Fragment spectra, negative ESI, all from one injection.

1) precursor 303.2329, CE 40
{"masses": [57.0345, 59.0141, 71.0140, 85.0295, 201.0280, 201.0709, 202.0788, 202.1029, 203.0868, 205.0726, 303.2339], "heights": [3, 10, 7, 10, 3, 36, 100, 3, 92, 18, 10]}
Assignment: Ion formula probably C20H31O2-. Some main peaks are unassigned, so the spectrum may be mixed. It comes off at 3.8 min.

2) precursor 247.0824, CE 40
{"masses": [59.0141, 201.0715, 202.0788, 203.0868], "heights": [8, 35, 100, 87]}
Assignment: Ion formula probably C10H15O7-. Some main peaks are unassigned, so the spectrum may be mixed. It comes off at 3.8 min.

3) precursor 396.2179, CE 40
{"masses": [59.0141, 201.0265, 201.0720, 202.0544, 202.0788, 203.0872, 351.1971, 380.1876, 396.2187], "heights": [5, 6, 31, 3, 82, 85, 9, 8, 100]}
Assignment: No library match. Formula: undetermined. Losses from the precursor: CH3NO to 351.1971. By mass alone: 59.0141 C2H3O2-. It comes off at 3.8 min.

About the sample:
MS platform: Thermo Orbitrap Exploris 120
Run type: pooled QC
Sample metadata: chromatography: HILIC; Premier ZHILIC column (2.1 × 100 mm, 1.7 μm); material: Colon
Data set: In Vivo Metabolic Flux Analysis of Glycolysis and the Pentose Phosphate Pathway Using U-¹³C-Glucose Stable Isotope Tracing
